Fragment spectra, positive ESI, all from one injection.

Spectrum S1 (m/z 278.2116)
81.070 / 0.050 (C6H9+)
83.049 / 0.065 (C5H7O+)
95.086 / 0.056 (C7H11+)
107.086 / 0.052 (C8H11+)
119.086 / 0.048 (C9H11+)
121.101 / 0.045 (C9H13+)
133.101 / 0.096
135.117 / 0.058 (C10H15+)
137.132 / 0.047 (C10H17+)
140.107 / 0.037 (C8H14NO+)
145.101 / 0.057
151.112 / 0.085 (C10H15O+)
159.081 / 0.134
161.133 / 0.109 (C12H17+)
163.112 / 0.045 (C11H15O+)
177.091 / 0.046 (C11H13O2+)
179.107 / 0.039 (C11H15O2+ loss of C6H13N)
201.128 / 0.066 (C14H17O+ loss of C3H11NO)
201.164 / 0.143 (C15H21+ loss of C2H7NO2)
205.086 / 0.094
215.143 / 0.064 (C15H19O+ loss of C2H9NO)
219.174 / 0.183 (C15H23O+ loss of C2H5NO)
236.201 / 0.320 (C15H26NO+ loss of C2H2O)
243.138 / 0.135
246.112 / 0.045
260.201 / 0.044 (C17H26NO+ loss of H2O)
261.149 / 0.246
278.212 / 1.000 (C17H28NO2+ (precursor))
Annotation: Ion C17H28NO2+, likely [M+H]+ of C17H27NO2; structure open. (p = 0.88). Eluted at 475 s.

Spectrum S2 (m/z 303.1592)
93.070 / 0.152 (C7H9+)
107.086 / 0.174 (C8H11+)
119.086 / 0.165 (C9H11+)
131.086 / 0.161 (C10H11+)
135.080 / 0.185 (C9H11O+)
143.086 / 0.147 (C11H11+)
145.101 / 0.187
148.039 / 0.213
157.101 / 0.184 (C12H13+)
163.076 / 0.158 (C10H11O2+)
169.101 / 0.145 (C13H13+)
171.117 / 0.167 (C13H15+)
183.117 / 0.169 (C14H15+)
197.133 / 0.218 (C15H17+)
201.128 / 0.175 (C14H17O+)
203.106 / 0.149
225.128 / 0.238 (C16H17O+ loss of C2H6O3)
239.143 / 0.185 (C17H19O+ loss of CH2O2 + H2O)
240.196 / 0.233
243.137 / 0.373
257.154 / 0.422 (C17H21O2+ loss of CH2O2)
261.149 / 0.173 (C16H21O3+ loss of C2H2O)
267.138 / 0.190 (C18H19O2+ loss of 2 H2O)
271.107 / 0.200
285.149 / 0.478 (C18H21O3+ loss of H2O)
285.185 / 0.188
289.119 / 0.486
303.160 / 1.000 (C18H23O4+ (precursor))
Annotation: Ion formula C18H23O4+; adduct and structure open. (p = 0.99). Eluted at 475 s.

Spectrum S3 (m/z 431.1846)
79.054 / 0.116 (C6H7+)
81.070 / 0.360 (C6H9+)
85.065 / 0.181 (C5H9O+)
94.065 / 0.318 (C6H8N+)
102.055 / 0.821 (C4H8NO2+)
105.070 / 0.201 (C8H9+)
107.086 / 0.180 (C8H11+)
109.065 / 0.569 (C7H9O+)
122.097 / 0.398 (C8H12N+)
127.076 / 0.627 (C7H11O2+)
128.053 / 0.249 (C6H10NS+)
133.101 / 0.087
138.055 / 0.123 (C7H8NO2+)
139.058 / 0.083 (C8H11S+)
147.117 / 0.180 (C11H15+)
148.076 / 0.083 (C9H10NO+)
150.091 / 0.247 (C9H12NO+)
151.076 / 0.099 (C9H11O2+)
154.032 / 0.271 (C7H8NOS+)
162.022 / 0.088 (C5H8NO3S+)
163.112 / 0.092 (C11H15O+)
168.102 / 0.899 (C9H14NO2+)
172.043 / 0.292 (C7H10NO2S+)
182.064 / 0.197 (C9H12NOS+)
210.059 / 0.319 (C10H12NO2S+)
228.069 / 1.000 (C10H14NO3S+)
294.170 / 0.281 (C16H24NO4+)
354.137 / 0.500 (C17H24NO5S+ loss of C2H7NO2)
Annotation: Tentative composition C19H31N2O7S+. (p = 0.64). Eluted at 477 s.

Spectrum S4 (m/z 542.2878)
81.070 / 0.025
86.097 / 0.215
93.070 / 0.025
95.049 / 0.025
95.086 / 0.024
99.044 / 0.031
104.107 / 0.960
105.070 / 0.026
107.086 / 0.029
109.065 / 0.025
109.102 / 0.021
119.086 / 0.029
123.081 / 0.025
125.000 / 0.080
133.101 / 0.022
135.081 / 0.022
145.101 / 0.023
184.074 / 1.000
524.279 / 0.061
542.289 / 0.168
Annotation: Candidate ion formulas, none certain: C27H45NO8P+ (score 0.87, explains 100%). Assuming C27H45NO8P+: assigned ions: 524.279 C27H43NO7P+, 184.074 C5H15NO4P+, 125.000 C2H6O4P+, 104.107 C5H14NO+, 86.097 C5H12N+. Eluted at 477 s.

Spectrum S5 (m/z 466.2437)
81.070 / 0.279 (C6H9+)
93.070 / 0.317 (C7H9+)
95.049 / 0.328 (C6H7O+)
95.086 / 0.335 (C7H11+)
105.070 / 0.322 (C8H9+)
107.086 / 0.389 (C8H11+)
109.065 / 0.376 (C7H9O+)
119.086 / 0.419 (C9H11+)
121.101 / 0.296 (C9H13+)
133.101 / 0.293
135.080 / 0.334 (C9H11O+)
145.101 / 0.312
149.096 / 0.269 (C10H13O+)
151.075 / 0.258 (C9H11O2+)
157.101 / 0.326 (C12H13+)
171.117 / 0.291 (C13H15+)
339.195 / 0.252
353.174 / 0.356 (C22H25O4+)
367.190 / 0.249 (C23H27O4+ loss of CH9NO4)
371.185 / 0.526 (C22H27O5+ loss of C2H9NO3)
385.201 / 0.511 (C23H29O5+ loss of CH7NO3)
389.199 / 0.329
399.179 / 0.405
403.214 / 0.369
413.191 / 0.505
417.193 / 0.436
431.204 / 1.000
449.222 / 0.510
Annotation: Ion C24H36NO8+, likely [M+NH4]+ of C24H32O8; structure open. (p = 0.96). Eluted at 477 s.

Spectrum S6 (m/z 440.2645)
95.049 / 0.311 (C6H7O+)
95.086 / 0.337 (C7H11+)
101.060 / 0.467 (C5H9O2+)
107.086 / 0.402 (C8H11+)
109.065 / 0.397 (C7H9O+)
109.101 / 0.308 (C8H13+)
119.086 / 0.357 (C9H11+)
133.101 / 0.348
145.101 / 0.339
161.096 / 0.324 (C11H13O+)
169.122 / 0.491 (C10H17O2+)
277.120 / 0.308
285.148 / 0.399
299.164 / 0.396
313.143 / 0.352
327.159 / 0.432 (C20H23O4+)
345.170 / 0.675 (C20H25O5+ loss of C3H13NO2)
359.185 / 0.483 (C21H27O5+ loss of C2H11NO2)
363.180 / 0.340 (C20H27O6+ loss of C3H11NO)
373.164 / 0.583
377.197 / 0.429 (C21H29O6+ loss of C2H9NO)
387.176 / 0.444
387.222 / 0.327
391.174 / 0.770
405.190 / 1.000
405.230 / 0.428
423.203 / 0.484
440.261 / 0.456 (C23H38NO7+ (precursor))
Annotation: Ion C23H38NO7+, likely [M+NH4]+ of C23H34O7; structure open. (p = 0.92). Eluted at 481 s.

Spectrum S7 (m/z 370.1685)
79.055 / 0.219 (C6H7+)
81.070 / 0.461 (C6H9+)
85.065 / 0.329 (C5H9O+)
91.054 / 0.204 (C7H7+)
94.065 / 0.205 (C6H8N+)
95.086 / 0.206 (C7H11+)
99.044 / 0.232 (C5H7O2+)
105.070 / 0.310 (C8H9+)
107.086 / 0.274 (C8H11+)
109.065 / 0.387 (C7H9O+)
122.097 / 1.000 (C8H12N+)
123.080 / 0.248 (C8H11O+)
127.075 / 0.419 (C7H11O2+)
128.053 / 0.531 (C6H10NS+)
133.065 / 0.420 (C9H9O+)
133.101 / 0.242
139.058 / 0.258 (C8H11S+)
150.091 / 0.644 (C9H12NO+)
151.076 / 0.445 (C9H11O2+)
164.107 / 0.357 (C10H14NO+)
167.053 / 0.709 (C9H11OS+)
170.064 / 0.380 (C8H12NOS+)
192.102 / 0.715 (C11H14NO2+)
226.090 / 0.692 (C11H16NO2S+)
303.159 / 0.205 (C18H23O4+ loss of H5NOS)
317.175 / 0.216
321.170 / 0.205 (C18H25O5+ loss of H3NS)
335.185 / 0.397
Annotation: Ion C18H28NO5S+, likely [M+H]+ of C18H27NO5S; structure open. (p = 0.75). Eluted at 482 s.

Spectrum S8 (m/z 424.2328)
91.054 / 0.283 (C7H7+)
93.070 / 0.244 (C7H9+)
95.049 / 0.256 (C6H7O+)
105.070 / 0.277 (C8H9+)
107.086 / 0.308 (C8H11+)
109.065 / 0.264 (C7H9O+)
119.086 / 0.333 (C9H11+)
121.101 / 0.240 (C9H13+)
133.101 / 0.348
145.101 / 0.261
157.101 / 0.248 (C12H13+)
159.117 / 0.295 (C12H15+)
173.096 / 0.240 (C12H13O+)
283.169 / 0.278 (C19H23O2+)
297.149 / 0.272 (C19H21O3+)
311.164 / 0.373 (C20H23O3+)
325.180 / 0.265 (C21H25O3+ loss of CH9NO4)
329.175 / 0.493 (C20H25O4+ loss of C2H9NO3)
343.190 / 0.445 (C21H27O4+ loss of CH7NO3)
347.185 / 0.349 (C20H27O5+ loss of C2H7NO2)
357.170 / 0.408 (C21H25O5+ loss of CH9NO2)
361.202 / 0.463 (C21H29O5+ loss of CH5NO2)
371.185 / 0.469 (C22H27O5+ loss of 2 H2O + NH3)
375.182 / 0.524
389.157 / 0.295
389.196 / 1.000 (C22H29O6+ loss of H2O + NH3)
407.168 / 0.266
407.212 / 0.551
Annotation: Ion C22H34NO7+, likely [M+NH4]+ of C22H30O7; structure open. A better scan would help confirm this. (p = 0.92). Eluted at 483 s.

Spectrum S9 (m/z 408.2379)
81.070 / 0.234 (C6H9+)
101.060 / 0.367 (C5H9O2+)
107.086 / 0.426 (C8H11+)
109.065 / 0.230 (C7H9O+)
119.086 / 0.289 (C9H11+)
125.096 / 0.292 (C8H13O+)
129.055 / 0.330 (C6H9O3+)
135.081 / 0.270 (C9H11O+)
139.075 / 0.230 (C8H11O2+)
171.117 / 0.251 (C13H15+)
250.144 / 0.284 (C14H20NO3+)
267.139 / 0.257
295.169 / 0.277 (C20H23O2+)
313.143 / 0.333 (C19H21O4+ loss of C3H13NO2)
313.180 / 0.358 (C20H25O3+ loss of C2H9NO3)
327.159 / 0.319 (C20H23O4+ loss of C2H11NO2)
327.196 / 0.448 (C21H27O3+ loss of CH7NO3)
331.154 / 0.305 (C19H23O5+ loss of C3H11NO)
331.191 / 0.679 (C20H27O4+ loss of C2H7NO2)
345.169 / 0.418 (C20H25O5+ loss of C2H9NO)
345.207 / 0.395 (C21H29O4+ loss of CH5NO2)
355.190 / 0.554 (C22H27O4+ loss of 2 H2O + NH3)
359.148 / 0.287
359.186 / 0.339 (C21H27O5+ loss of CH7NO)
373.163 / 0.577
373.199 / 1.000
391.174 / 0.555
391.213 / 0.767 (C22H31O6+ loss of NH3)
Annotation: Ion formula C22H34NO6+; adduct and structure open. (p = 0.99). Eluted at 483 s.

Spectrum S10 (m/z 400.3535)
81.070 / 0.043 (C6H9+)
93.070 / 0.048 (C7H9+)
95.049 / 0.042 (C6H7O+)
107.086 / 0.058 (C8H11+)
109.065 / 0.188 (C7H9O+)
109.101 / 0.044 (C8H13+)
119.086 / 0.048 (C9H11+)
121.101 / 0.043 (C9H13+)
123.080 / 0.042 (C8H11O+)
133.101 / 0.051
135.081 / 0.042 (C9H11O+)
145.101 / 0.047
169.086 / 0.099 (C9H13O3+)
170.154 / 0.537 (C10H20NO+)
214.180 / 1.000 (C12H24NO2+)
287.165 / 0.062
305.139 / 0.049
305.176 / 0.063
315.159 / 0.048
319.192 / 0.044
333.171 / 0.084
339.301 / 0.229 (C20H39N2O2+ loss of C2H7NO)
347.186 / 0.060
351.144 / 0.068
351.181 / 0.066
365.156 / 0.053
365.200 / 0.082
400.355 / 0.209 (C22H46N3O3+ (precursor))
Annotation: Ion C22H46N3O3+, likely [M+H]+ of C22H45N3O3; structure open. (p = 0.79). Eluted at 487 s.
Structure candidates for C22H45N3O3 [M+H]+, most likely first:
CCCCCCCC(=O)NCCN(CCO)CCNC(=O)CCCCCCC: 25%
other: 75%

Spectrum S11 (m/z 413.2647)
81.070 / 0.266 (C6H9+)
83.049 / 0.537 (C5H7O+)
93.070 / 0.278 (C7H9+)
95.049 / 0.428 (C6H7O+)
95.086 / 0.383 (C7H11+)
105.070 / 0.262 (C8H9+)
107.086 / 0.486 (C8H11+)
109.065 / 0.241 (C7H9O+)
109.101 / 0.263 (C8H13+)
119.086 / 0.240 (C9H11+)
121.101 / 0.481 (C9H13+)
123.081 / 0.366 (C8H11O+)
125.096 / 0.302 (C8H13O+)
133.101 / 0.234
137.097 / 0.219 (C9H13O+)
139.112 / 0.486 (C9H15O+)
145.101 / 0.285
157.101 / 0.238 (C12H13+)
161.097 / 0.223 (C11H13O+)
163.112 / 0.487 (C11H15O+)
165.091 / 1.000 (C10H13O2+)
173.096 / 0.225 (C12H13O+)
189.091 / 0.230 (C12H13O2+)
310.275 / 0.229 (C19H36NO2+)
346.173 / 0.228
360.220 / 0.633
378.232 / 0.960
396.244 / 0.407
Annotation: Ion C21H37N2O6+, likely [M+NH4]+ of C21H33NO6; structure open. (p = 0.84). Eluted at 487 s.

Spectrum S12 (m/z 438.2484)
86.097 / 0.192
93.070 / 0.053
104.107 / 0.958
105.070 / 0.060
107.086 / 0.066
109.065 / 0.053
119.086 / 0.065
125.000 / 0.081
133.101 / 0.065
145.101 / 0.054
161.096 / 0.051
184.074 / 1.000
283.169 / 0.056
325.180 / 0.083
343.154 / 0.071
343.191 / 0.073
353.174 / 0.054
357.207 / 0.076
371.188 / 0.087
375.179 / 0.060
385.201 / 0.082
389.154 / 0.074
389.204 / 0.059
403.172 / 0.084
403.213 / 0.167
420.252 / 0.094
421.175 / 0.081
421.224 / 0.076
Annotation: Candidate ion formulas, none certain: C23H36NO7+ (score 0.75, explains 69%). Assuming C23H36NO7+: assigned ions: 403.213 C23H31O6+, 385.201 C23H29O5+, 357.207 C22H29O4+, 353.174 C22H25O4+, 343.191 C21H27O4+, 343.154 C20H23O5+, 325.180 C21H25O3+, 161.096 C11H13O+, 119.086 C9H11+, 109.065 C7H9O+, 107.086 C8H11+, 105.070 C8H9+, 93.070 C7H9+. Eluted at 489 s.

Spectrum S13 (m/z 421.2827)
80.050 / 0.077 (C5H6N+)
81.070 / 0.106 (C6H9+)
91.054 / 0.078 (C7H7+)
93.070 / 0.119 (C7H9+)
94.065 / 0.351 (C6H8N+)
95.049 / 0.098 (C6H7O+)
95.085 / 0.090 (C7H11+)
105.070 / 0.118 (C8H9+)
107.086 / 0.129 (C8H11+)
109.065 / 0.095 (C7H9O+)
109.101 / 0.070 (C8H13+)
119.086 / 0.147 (C9H11+)
121.101 / 0.099 (C9H13+)
123.044 / 0.074 (C7H7O2+)
123.081 / 0.071 (C8H11O+)
131.086 / 0.066 (C10H11+)
133.101 / 0.108
135.081 / 0.082 (C9H11O+)
142.027 / 0.110 (C2H9NO4P+)
145.101 / 0.075
149.097 / 0.084 (C10H13O+)
171.117 / 0.088 (C13H15+)
173.097 / 0.090 (C12H13O+)
262.253 / 1.000 (C18H32N+)
280.263 / 0.111 (C18H34NO+)
386.207 / 0.071
403.216 / 0.082
404.222 / 0.066
Annotation: Tentative composition C20H42N2O5P+. A better scan would help confirm this. (p = 0.69). Eluted at 490 s.

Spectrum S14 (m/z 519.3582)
119.086 / 0.021
214.159 / 0.183 (C15H20N+)
216.175 / 0.020
229.183 / 0.131 (C16H23N+•)
256.206 / 0.082 (C18H26N+)
324.268 / 0.041 (C23H34N+)
475.369 / 1.000 (C32H47N2O+ loss of CO2)
519.359 / 0.531 (C33H47N2O3+ (precursor))
Annotation: Ion C33H47N2O3+, likely [M+H]+ of C33H46N2O3; structure open. (p = 0.72). Eluted at 492 s.

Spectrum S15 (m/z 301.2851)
81.070 / 0.028
95.086 / 0.041 (C7H11+)
105.070 / 0.028
107.086 / 0.032
109.101 / 0.033
119.086 / 0.030
121.101 / 0.052 (C9H13+)
131.086 / 0.033
135.081 / 0.034
145.101 / 0.039
149.096 / 0.028
157.101 / 0.027
159.081 / 0.029
159.117 / 0.033
171.117 / 0.026
173.096 / 0.029
177.091 / 0.026
197.133 / 0.030
205.123 / 0.066
217.086 / 0.049
223.113 / 0.028
237.128 / 0.028
240.232 / 1.000 (C15H30NO+ loss of C2H7NO)
241.121 / 0.037
255.138 / 0.030
283.133 / 0.047
283.169 / 0.034
301.285 / 0.105 (C17H37N2O2+ (precursor))
Annotation: Ion C17H37N2O2+, likely [M+H]+ of C17H36N2O2; structure open. (p = 0.79). Eluted at 492 s.
Structure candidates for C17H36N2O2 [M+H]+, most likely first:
lauramidopropyl dimethylamine oxide, CCCCCCCCCCCC(=O)NCCC[N+](C)(C)[O-]: 49%
other: 51%

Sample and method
Source given for the study: Ocean Environmental Samples
Instrument: Q Exactive
Method: Q Exactive
Dataset: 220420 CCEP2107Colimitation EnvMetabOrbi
